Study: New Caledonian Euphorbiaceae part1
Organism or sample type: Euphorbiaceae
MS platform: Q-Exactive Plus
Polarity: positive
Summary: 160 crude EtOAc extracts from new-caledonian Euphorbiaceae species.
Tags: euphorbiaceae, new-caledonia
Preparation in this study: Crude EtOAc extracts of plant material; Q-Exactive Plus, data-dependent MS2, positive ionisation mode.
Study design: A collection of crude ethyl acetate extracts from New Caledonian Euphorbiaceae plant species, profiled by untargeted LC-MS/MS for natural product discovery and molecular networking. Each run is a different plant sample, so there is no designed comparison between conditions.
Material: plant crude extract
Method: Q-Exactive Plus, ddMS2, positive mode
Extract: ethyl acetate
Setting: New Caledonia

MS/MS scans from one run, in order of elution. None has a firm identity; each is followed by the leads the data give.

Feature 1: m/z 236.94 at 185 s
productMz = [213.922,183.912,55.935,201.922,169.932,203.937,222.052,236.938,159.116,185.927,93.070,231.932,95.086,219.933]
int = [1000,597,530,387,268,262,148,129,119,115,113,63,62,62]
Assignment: Reads as inorganic or metal-containing ion.

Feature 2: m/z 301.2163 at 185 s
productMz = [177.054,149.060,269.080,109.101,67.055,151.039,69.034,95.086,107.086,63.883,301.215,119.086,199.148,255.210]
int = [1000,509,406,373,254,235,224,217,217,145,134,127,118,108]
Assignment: By mass alone: 119.086 C9H11+, 109.101 C8H13+, 107.086 C8H11+, 95.086 C7H11+, 69.034 C4H5O+, 67.055 C5H7+. Formula: undetermined. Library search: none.

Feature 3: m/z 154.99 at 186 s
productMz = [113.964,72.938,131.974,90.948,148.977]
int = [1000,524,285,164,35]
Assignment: Reads as inorganic or metal-containing ion.

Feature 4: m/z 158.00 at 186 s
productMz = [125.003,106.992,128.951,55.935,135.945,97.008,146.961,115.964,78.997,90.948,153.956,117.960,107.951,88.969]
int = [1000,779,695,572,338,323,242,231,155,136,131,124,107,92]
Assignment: Reads as inorganic or metal-containing ion.

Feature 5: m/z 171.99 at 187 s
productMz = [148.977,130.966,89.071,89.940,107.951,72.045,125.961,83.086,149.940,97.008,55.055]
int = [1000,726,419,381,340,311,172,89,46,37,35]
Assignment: Reads as inorganic or metal-containing ion.

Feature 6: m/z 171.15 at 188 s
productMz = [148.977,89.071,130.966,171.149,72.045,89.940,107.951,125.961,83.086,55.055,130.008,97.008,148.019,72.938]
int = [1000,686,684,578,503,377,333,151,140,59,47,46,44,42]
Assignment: By mass alone: 89.071 C3H9N2O+, 83.086 C6H11+, 72.045 C3H6NO+, 55.055 C4H7+. Formula: undetermined. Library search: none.

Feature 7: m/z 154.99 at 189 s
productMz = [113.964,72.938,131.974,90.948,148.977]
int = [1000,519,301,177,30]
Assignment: Reads as inorganic or metal-containing ion.

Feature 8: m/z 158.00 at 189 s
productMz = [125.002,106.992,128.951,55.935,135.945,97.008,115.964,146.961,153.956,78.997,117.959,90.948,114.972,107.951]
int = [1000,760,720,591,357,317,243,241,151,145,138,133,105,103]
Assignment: Reads as inorganic or metal-containing ion.
